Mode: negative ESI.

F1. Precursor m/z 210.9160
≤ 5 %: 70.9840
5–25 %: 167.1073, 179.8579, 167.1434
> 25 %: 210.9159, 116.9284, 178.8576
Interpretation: Likely inorganic or metal-containing ion. Retention time: 18.5 min. Collision energy 21.5.

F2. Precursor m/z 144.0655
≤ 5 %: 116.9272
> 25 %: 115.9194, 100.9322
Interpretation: Likely inorganic or metal-containing ion. Retention time: 18.5 min. Collision energy 21.5.

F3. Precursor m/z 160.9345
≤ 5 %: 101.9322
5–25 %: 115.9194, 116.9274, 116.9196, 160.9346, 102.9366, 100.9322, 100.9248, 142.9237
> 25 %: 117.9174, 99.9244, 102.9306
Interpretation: Likely inorganic or metal-containing ion. The spectrum may be mixed. Retention time: 18.5 min. Collision energy 21.5.

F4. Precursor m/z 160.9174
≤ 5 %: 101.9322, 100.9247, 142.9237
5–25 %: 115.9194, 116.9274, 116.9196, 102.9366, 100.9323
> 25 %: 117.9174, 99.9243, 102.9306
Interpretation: Likely inorganic or metal-containing ion. The spectrum may be mixed. Retention time: 18.5 min. Collision energy 21.5.

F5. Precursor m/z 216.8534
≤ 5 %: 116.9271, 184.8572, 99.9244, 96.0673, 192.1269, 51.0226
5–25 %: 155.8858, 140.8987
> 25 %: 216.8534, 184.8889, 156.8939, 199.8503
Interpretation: Likely inorganic or metal-containing ion. Retention time: 18.5 min. Collision energy 21.5.

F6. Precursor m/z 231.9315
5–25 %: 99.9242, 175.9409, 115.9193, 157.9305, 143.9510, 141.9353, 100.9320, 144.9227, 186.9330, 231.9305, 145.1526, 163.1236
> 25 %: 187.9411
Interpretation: Likely inorganic or metal-containing ion. Retention time: 18.5 min. Collision energy 21.5.

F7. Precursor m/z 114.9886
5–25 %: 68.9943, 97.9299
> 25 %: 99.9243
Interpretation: Likely inorganic or metal-containing ion. A better scan would help confirm this. The spectrum may be mixed. Retention time: 18.5 min. Collision energy 21.5.

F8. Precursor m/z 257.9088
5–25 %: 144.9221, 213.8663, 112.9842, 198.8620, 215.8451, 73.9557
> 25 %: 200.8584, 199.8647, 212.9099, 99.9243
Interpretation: Likely inorganic or metal-containing ion. Retention time: 18.5 min. Collision energy 21.5.

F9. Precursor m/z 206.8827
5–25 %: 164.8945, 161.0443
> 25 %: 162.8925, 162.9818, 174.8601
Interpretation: Likely inorganic or metal-containing ion. The spectrum may be mixed. Retention time: 18.5 min. Collision energy 21.5.

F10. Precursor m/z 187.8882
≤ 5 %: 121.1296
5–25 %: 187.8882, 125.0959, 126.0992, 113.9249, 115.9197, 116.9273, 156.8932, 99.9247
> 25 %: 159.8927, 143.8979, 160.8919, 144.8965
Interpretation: Likely inorganic or metal-containing ion. Retention time: 18.6 min. Collision energy 21.5.

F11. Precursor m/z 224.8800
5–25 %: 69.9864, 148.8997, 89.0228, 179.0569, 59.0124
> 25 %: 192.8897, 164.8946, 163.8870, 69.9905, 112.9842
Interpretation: Likely inorganic or metal-containing ion. Retention time: 18.6 min. Collision energy 21.5.

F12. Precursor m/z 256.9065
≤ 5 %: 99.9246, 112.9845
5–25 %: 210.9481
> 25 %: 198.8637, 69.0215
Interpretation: Likely inorganic or metal-containing ion. Retention time: 18.6 min. Collision energy 21.5.

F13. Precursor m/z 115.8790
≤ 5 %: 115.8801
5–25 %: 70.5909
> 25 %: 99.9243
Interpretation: Likely inorganic or metal-containing ion. A better scan would help confirm this. The spectrum may be mixed. Retention time: 18.6 min. Collision energy 21.5.

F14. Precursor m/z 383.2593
≤ 5 %: 163.1121 [C11H15O-], 320.3116
> 25 %: 383.2595 [C25H35O3- precursor]
Interpretation: Likely formula C25H36O3 ([M-H]-, ion C25H35O3-). Likely class: Benzene and substituted derivatives. A better scan would help confirm this. Retention time: 18.6 min. Collision energy 21.5.

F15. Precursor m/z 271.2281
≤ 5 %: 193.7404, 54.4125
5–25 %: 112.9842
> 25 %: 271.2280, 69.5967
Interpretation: Composition C16H31O3-; not identified further. A better scan would help confirm this. Retention time: 18.6 min. Collision energy 21.5.

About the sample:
Organism or sample type: Solanum lycopersicum
Instrument: Thermo Q Exactive Plus Orbitrap
Study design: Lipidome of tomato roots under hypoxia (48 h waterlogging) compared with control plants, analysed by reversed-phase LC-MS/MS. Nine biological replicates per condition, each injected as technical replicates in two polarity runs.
This injection: strain: Moneymaker; method: C30 reversed phase, negative mode; extract: isopropanol/chloroform/methanol lipid extraction; treatment: hypoxia (48 h waterlogging); material: roots
Dataset: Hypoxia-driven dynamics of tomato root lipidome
